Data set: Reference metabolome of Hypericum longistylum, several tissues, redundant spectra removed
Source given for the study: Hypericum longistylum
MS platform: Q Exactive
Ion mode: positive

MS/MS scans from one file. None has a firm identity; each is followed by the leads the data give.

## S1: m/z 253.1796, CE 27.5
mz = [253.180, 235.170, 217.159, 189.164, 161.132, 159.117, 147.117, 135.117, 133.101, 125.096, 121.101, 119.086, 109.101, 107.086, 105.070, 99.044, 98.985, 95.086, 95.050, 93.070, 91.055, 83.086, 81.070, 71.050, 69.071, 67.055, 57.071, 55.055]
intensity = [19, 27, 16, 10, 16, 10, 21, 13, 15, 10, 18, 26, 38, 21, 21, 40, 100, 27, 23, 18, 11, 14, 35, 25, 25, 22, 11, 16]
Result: Mass differences fit H2O to 235.170, 2 H2O to 217.159. Fragment formulas: 235.170 C15H23O2+, 119.086 C9H11+, 109.101 C8H13+, 99.044 C5H7O2+, 95.086 C7H11+, 81.070 C6H9+. The ion is C15H25O3+.

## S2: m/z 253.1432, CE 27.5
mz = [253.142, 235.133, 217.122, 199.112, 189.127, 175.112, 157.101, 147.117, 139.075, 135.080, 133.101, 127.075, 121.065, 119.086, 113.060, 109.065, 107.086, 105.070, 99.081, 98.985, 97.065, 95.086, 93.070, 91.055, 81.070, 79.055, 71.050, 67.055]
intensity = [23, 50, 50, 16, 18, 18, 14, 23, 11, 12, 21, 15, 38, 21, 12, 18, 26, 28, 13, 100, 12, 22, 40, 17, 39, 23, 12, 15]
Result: Mass differences fit H2O to 235.133, 2 H2O to 217.122, CH2O2 + H2O to 189.127, C6H10O4 to 107.086. Assigned ions: 235.133 C14H19O3+, 217.122 C14H17O2+. The ion is C14H21O4+.

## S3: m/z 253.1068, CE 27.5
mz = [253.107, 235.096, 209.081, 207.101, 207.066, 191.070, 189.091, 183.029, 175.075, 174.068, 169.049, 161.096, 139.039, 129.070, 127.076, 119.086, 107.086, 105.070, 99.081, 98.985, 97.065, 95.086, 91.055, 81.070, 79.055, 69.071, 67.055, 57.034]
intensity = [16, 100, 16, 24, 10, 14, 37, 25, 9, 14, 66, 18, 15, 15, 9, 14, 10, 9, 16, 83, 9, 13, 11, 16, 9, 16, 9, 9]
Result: Mass differences fit H2O to 235.096, CH2O2 to 207.101, CH2O2 + H2O to 189.091, C6H10O5 to 91.055. Likely formula C13H16O5 ([M+H]+, ion C13H17O5+).
